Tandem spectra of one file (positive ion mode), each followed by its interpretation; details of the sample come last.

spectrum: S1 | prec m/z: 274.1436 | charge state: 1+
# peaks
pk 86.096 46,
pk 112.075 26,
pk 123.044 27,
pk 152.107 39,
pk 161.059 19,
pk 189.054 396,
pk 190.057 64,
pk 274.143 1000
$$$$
[M+H]+ of C16H19NO3; best candidate, uncertain: O=C(C=CC=Cc1ccc(O)c(O)c1)N1CCCCC1. RT = 6.0 min.
Assigned peaks: 86.096 C5H12N+; 112.075 C6H10NO+; 123.044 C7H7O2+; 152.107 C9H14NO+; 161.059 C10H9O2+; 189.054 C11H9O3+ (C5H11N lost); 274.143 C16H20NO3+ (precursor)
Candidates for C16H19NO3 [M+H]+, with the chance of each: 0.66 O=C(C=CC=Cc1ccc(O)c(O)c1)N1CCCCC1; 0.34 something else

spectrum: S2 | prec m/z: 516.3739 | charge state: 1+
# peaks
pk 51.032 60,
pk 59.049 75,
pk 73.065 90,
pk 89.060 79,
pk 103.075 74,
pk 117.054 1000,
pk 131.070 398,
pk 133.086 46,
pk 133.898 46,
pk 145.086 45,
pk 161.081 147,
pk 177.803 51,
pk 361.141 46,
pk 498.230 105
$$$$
Ion C24H54NO10+, likely [M+NH4]+ of C24H50O10; structure open. Likely class: Organooxygen compounds. RT = 6.0 min.
Assigned peaks: 59.049 C3H7O+; 73.065 C4H9O+; 89.060 C4H9O2+; 103.075 C5H11O2+; 117.054 C5H9O3+; 131.070 C6H11O3+; 133.086 C6H13O3+; 145.086 C7H13O3+; 161.081 C7H13O4+

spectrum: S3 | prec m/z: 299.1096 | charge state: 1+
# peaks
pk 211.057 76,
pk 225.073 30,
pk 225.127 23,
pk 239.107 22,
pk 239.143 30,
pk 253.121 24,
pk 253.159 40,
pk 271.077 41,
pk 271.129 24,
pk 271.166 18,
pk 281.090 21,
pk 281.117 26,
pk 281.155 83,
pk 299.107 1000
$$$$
Likely calcium adduct ion: CaC12H23N2O2S+. RT = 6.1 min

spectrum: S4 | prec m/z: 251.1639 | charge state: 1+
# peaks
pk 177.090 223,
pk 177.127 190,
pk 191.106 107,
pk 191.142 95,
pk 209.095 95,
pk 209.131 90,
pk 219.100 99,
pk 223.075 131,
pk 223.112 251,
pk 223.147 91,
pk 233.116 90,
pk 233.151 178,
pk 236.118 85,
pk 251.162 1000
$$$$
Ion formula C15H23O3+; adduct and structure open. RT = 6.1 min

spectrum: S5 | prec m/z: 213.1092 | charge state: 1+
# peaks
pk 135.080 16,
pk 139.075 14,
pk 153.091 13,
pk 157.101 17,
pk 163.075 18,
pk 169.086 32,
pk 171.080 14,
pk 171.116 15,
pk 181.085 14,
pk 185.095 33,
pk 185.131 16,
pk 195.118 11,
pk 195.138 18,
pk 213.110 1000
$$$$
Ion formula C9H18NaO4+; adduct and structure open. Another ion of the same compound would help confirm this. RT = 6.2 min

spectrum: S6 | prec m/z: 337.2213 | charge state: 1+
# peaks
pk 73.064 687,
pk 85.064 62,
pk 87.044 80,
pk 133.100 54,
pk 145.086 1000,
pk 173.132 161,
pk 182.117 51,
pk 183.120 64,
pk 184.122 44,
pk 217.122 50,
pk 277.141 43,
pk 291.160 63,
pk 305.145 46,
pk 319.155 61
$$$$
Formula candidates: C16H33O7+ (score 0.56, explains 50%). Top candidate: [M+H]+ of C16H32O7. Assuming C16H33O7+: fragments: 173.132 C13H17+, 145.086 C7H13O3+, 133.100 C10H13+, 87.044 C4H7O2+, 85.064 C5H9O+, 73.064 C4H9O+. RT = 6.2 min

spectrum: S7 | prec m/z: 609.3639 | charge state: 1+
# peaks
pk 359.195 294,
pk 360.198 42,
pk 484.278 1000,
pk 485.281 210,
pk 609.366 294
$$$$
Tentative composition C34H49N4O6+. Likely class: Tetrapyrroles and derivatives. RT = 6.3 min.
Assigned peaks: 359.195 C20H27N2O4+; 484.278 C27H38N3O5+; 609.366 C34H49N4O6+ (precursor)

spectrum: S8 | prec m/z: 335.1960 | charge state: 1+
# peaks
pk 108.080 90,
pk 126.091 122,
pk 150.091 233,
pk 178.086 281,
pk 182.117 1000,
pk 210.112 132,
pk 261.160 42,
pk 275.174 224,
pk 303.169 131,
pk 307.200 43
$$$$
Ion C18H27N2O4+, likely [M+H]+ of C18H26N2O4; structure open. RT = 6.3 min.
Assigned peaks: 108.080 C7H10N+; 126.091 C7H12NO+; 150.091 C9H12NO+; 178.086 C10H12NO2+; 182.117 C10H16NO2+; 210.112 C11H16NO3+; 275.174 C16H23N2O2+ (C2H4O2 lost); 303.169 C17H23N2O3+ (CH4O lost); 307.200 C17H27N2O3+ (CO lost)

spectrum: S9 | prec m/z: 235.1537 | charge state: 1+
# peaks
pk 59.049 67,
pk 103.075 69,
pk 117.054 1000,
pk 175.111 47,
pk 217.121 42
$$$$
Tentatively methyl 2-[2-(2-butoxyethoxy)ethoxy]acetate, CCCCOCCOCCOCC(=O)OC or a related isomer (C11H22O5, [M+H]+). RT = 6.3 min.
Assigned peaks: 59.049 C3H7O+; 103.075 C5H11O2+; 117.054 C5H9O3+
Candidates for C11H22O5 [M+H]+, with the chance of each: 0.38 methyl 2-[2-(2-butoxyethoxy)ethoxy]acetate, CCCCOCCOCCOCC(=O)OC; 0.62 something else

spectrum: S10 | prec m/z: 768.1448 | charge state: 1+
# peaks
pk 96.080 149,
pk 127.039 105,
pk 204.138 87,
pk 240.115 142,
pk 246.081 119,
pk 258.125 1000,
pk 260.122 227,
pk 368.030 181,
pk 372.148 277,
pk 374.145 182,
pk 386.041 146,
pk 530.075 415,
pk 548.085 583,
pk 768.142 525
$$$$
Low-mass fragments fit 127.039 C6H7O3+, 96.080 C6H10N+. RT = 6.3 min

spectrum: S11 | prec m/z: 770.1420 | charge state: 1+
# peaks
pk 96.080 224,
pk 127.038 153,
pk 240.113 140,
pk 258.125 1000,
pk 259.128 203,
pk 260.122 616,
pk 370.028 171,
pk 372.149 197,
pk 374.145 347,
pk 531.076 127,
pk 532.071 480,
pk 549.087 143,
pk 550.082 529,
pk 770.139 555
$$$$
Low-mass fragments fit 127.038 C6H7O3+, 96.080 C6H10N+. RT = 6.3 min

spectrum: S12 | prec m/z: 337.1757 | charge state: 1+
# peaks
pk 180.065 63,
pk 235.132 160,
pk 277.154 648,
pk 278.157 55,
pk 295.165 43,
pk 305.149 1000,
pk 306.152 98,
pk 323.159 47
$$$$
Tentative composition C17H25N2O5+. RT = 6.4 min.
Assigned peaks: 180.065 C9H10NO3+; 235.132 C14H19O3+; 277.154 C15H21N2O3+ (C2H4O2 lost); 295.165 C15H23N2O4+ (C2H2O lost); 305.149 C16H21N2O4+ (CH4O lost); 323.159 C16H23N2O5+ (CH2 lost)

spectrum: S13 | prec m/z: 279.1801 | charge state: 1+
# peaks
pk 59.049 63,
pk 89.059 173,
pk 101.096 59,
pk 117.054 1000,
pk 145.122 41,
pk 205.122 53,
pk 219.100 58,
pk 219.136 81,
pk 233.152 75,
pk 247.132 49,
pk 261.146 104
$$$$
[M+H]+ of C13H26O6; best candidate, uncertain: methyl 2-[2-[2-(2-butoxyethoxy)ethoxy]ethoxy]acetate, CCCCOCCOCCOCCOCC(=O)OC. RT = 6.4 min.
Assigned peaks: 59.049 C3H7O+; 89.059 C4H9O2+; 101.096 C6H13O+; 117.054 C5H9O3+; 145.122 C8H17O2+
Candidates for C13H26O6 [M+H]+, with the chance of each: 0.51 methyl 2-[2-[2-(2-butoxyethoxy)ethoxy]ethoxy]acetate, CCCCOCCOCCOCCOCC(=O)OC; 0.03 CCCCOCCOCCOCCOC(=O)COC (in silico); 0.46 something else

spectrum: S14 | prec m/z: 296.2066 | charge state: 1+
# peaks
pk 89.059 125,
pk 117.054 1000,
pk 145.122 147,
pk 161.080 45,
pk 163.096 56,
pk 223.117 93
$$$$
[M+NH4]+ of C13H26O6; best candidate, uncertain: methyl 2-[2-[2-(2-butoxyethoxy)ethoxy]ethoxy]acetate, CCCCOCCOCCOCCOCC(=O)OC. RT = 6.5 min.
Assigned peaks: 89.059 C4H9O2+; 117.054 C5H9O3+; 145.122 C8H17O2+; 161.080 C7H13O4+; 163.096 C7H15O4+; 223.117 C9H19O6+ (C4H11N lost)
Candidates for C13H26O6 [M+NH4]+, with the chance of each: 0.66 methyl 2-[2-[2-(2-butoxyethoxy)ethoxy]ethoxy]acetate, CCCCOCCOCCOCCOCC(=O)OC; 0.34 something else

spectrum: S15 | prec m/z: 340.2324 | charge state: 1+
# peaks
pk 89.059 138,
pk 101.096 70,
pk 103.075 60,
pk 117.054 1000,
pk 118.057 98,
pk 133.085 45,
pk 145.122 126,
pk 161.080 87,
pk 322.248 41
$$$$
[M+NH4]+ of C15H30O7, probably CCCCOCCOCCOCCOCCOCC(=O)OC. Likely class: Carboxylic acids and derivatives. RT = 6.5 min.
Assigned peaks: 89.059 C4H9O2+; 101.096 C6H13O+ (*CCOCCCC); 103.075 C5H11O2+; 117.054 C5H9O3+ (*CCOCC(=O)OC); 133.085 C6H13O3+; 145.122 C8H17O2+ (*CCOCCOCCCC); 161.080 C7H13O4+ (*CCOCCOCC(=O)OC)
Candidates for C15H30O7 [M+NH4]+, with the chance of each: 0.73 CCCCOCCOCCOCCOCCOCC(=O)OC; 0.27 something else

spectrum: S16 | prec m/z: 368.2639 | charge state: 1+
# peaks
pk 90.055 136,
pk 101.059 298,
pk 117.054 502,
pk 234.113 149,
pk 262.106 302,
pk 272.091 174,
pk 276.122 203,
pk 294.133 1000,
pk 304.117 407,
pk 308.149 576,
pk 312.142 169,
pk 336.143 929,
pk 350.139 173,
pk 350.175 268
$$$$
Low-mass fragments fit 117.054 C5H9O3+, 101.059 C5H9O2+, 90.055 C3H8NO2+. RT = 6.6 min

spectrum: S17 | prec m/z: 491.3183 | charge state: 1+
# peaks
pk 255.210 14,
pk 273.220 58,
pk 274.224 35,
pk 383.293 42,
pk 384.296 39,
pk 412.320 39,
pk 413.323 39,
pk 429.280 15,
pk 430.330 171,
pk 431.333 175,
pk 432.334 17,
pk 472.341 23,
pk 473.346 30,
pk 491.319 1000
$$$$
Ion formula C23H48NaO9+; adduct and structure open. Another ion of the same compound would help confirm this. RT = 6.6 min

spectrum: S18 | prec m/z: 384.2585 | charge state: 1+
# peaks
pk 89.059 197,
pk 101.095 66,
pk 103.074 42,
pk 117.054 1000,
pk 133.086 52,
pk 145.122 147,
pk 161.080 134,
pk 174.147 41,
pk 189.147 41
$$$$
Formula candidates: C17H38NO8+ (score 0.70, explains 66%). Assuming C17H38NO8+: assigned ions: 189.147 C10H21O3+, 174.147 C9H20NO2+, 161.080 C7H13O4+, 145.122 C8H17O2+, 133.086 C6H13O3+, 117.054 C5H9O3+, 103.074 C5H11O2+, 101.095 C6H13O+, 89.059 C4H9O2+. RT = 6.7 min

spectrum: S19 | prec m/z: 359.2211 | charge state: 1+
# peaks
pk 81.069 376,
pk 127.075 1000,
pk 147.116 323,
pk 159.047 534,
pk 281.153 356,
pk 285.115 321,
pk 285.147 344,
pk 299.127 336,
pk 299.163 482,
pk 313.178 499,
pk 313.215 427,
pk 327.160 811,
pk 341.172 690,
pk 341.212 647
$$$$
Ion C22H31O4+, likely [M+H]+ of C22H30O4; structure open. RT = 6.8 min.
Assigned peaks: 81.069 C6H9+; 127.075 C7H11O2+; 147.116 C11H15+; 281.153 C19H21O2+ (C3H10O2 lost); 285.147 C18H21O3+ (C4H10O lost); 299.163 C19H23O3+ (C3H8O lost); 313.178 C20H25O3+ (C2H6O lost); 313.215 C21H29O2+ (CH2O2 lost)

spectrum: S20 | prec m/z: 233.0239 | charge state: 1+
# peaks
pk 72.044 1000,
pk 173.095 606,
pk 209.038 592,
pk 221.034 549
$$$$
C9H10Cl2N2O, seen as [M+H]+; assigned to Diuron, CN(C)C(=O)Nc1ccc(Cl)c(Cl)c1. RT = 7.0 min

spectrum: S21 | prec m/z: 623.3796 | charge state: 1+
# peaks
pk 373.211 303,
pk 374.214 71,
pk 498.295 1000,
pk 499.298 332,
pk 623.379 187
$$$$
Tentative composition C35H51N4O6+. RT = 7.0 min.
Assigned peaks: 373.211 C21H29N2O4+; 498.295 C28H40N3O5+; 623.379 C35H51N4O6+ (precursor)

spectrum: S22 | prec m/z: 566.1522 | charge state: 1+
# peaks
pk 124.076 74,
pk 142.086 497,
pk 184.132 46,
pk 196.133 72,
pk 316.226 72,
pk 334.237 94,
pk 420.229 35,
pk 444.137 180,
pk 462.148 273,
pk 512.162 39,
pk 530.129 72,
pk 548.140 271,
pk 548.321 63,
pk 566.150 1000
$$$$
Mass differences fit H2O to 548.140, 2 H2O to 530.129. Low-mass fragments fit 142.086 C7H12NO2+, 124.076 C7H10NO+. RT = 7.0 min

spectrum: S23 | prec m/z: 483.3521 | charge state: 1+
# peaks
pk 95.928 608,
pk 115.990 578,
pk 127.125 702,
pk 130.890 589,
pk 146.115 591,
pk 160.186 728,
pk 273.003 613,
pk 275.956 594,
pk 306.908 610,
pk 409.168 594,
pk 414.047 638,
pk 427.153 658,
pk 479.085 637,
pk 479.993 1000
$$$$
Ion formula C24H51O9+; adduct and structure open. A better scan would help confirm this. RT = 7.1 min

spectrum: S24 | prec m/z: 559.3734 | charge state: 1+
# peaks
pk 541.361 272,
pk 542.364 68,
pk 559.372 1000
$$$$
Tentative composition C32H51N2O6+. RT = 7.1 min.
Assigned peaks: 541.361 C32H49N2O5+ (H2O lost); 559.372 C32H51N2O6+ (precursor)
Candidates for C32H50N2O6 [M+H]+, with the chance of each: 0.12 CC1CC(C)CC(C)C(O)C(C#N)=CC=CCC(C2CCCC2C(=O)N2CCOCC2)OC(=O)CC(O)C(C)C1; 0.04 CC1(C)CC(C(CC(=O)O)NC(=O)CON=C2C=C3CCC4C(CCC5(C)C4CCC5(C)O)C3(C)CC2)CCO1; 0.84 something else

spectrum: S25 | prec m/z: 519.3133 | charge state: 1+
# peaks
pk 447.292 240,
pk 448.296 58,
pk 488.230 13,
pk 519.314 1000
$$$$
Tentative composition C24H48NaO10+. RT = 7.2 min.
Assigned peaks: 447.292 C23H43O8+ (CH5NaO2 lost); 519.314 C24H48NaO10+ (precursor)

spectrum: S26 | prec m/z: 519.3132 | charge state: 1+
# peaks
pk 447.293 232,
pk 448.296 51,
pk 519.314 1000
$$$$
Ion C24H48NaO10+, likely [M+Na]+ of C24H48O10; structure open. Likely class: Carboxylic acids and derivatives. RT = 7.2 min.
Assigned peaks: 447.293 C23H43O8+ (CH5NaO2 lost); 519.314 C24H48NaO10+ (precursor)
Candidates for C24H48O10 [M+Na]+, with the chance of each: 0.22 CC(O)COC(C)COC(C)COC(C)COC(C)COC(C)COC(C)COCCC(=O)O; 0.04 CC(O)COC(C)COC(C)COC(C)COC(C)COC(C)COC(C)COC(C)C(=O)O (in silico); 0.03 CCCCCCCOCCOCCOCCOCCOCCOCCOCCOCCC(=O)O; 0.03 CC(CO)OCC(C)OCC(C)OCC(C)OCC(C)OCC(C)OCC(C)OCCC(=O)O (in silico); 0.68 something else

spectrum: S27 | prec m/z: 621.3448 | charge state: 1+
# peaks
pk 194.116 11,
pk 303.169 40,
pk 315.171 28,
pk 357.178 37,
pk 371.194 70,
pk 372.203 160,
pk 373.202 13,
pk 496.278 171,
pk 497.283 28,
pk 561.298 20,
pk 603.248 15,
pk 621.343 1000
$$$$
Ion formula C28H54NaO13+; adduct and structure open. Another ion of the same compound would help confirm this. RT = 7.2 min

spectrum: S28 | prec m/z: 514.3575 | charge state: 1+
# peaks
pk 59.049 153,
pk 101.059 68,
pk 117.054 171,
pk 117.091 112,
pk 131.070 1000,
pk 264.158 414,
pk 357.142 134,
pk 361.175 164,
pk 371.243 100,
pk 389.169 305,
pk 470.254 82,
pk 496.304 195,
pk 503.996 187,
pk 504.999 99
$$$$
Ion formula C24H52NO10+; adduct and structure open. Likely class: Organooxygen compounds. A better scan would help confirm this. RT = 7.2 min.
Assigned peaks: 59.049 C3H7O+; 101.059 C5H9O2+; 117.054 C5H9O3+; 117.091 C6H13O2+; 131.070 C6H11O3+; 264.158 C15H22NO3+

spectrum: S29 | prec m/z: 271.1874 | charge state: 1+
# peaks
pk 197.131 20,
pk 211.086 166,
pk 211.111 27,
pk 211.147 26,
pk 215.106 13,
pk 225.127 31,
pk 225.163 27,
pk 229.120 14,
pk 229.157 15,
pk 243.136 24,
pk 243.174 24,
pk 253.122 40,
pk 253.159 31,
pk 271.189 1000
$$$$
Unassigned. RT = 7.2 min

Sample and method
Source given for the study: environmental samples
Instrument: LTQ Orbitrap Elite
Setting: surf zone
Extract: PPL solid-phase extraction
Method: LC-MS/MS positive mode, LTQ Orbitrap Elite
Latitude and longitude as deposited: 32.63 N, 117.14 W
Material: seawater or river water
Study: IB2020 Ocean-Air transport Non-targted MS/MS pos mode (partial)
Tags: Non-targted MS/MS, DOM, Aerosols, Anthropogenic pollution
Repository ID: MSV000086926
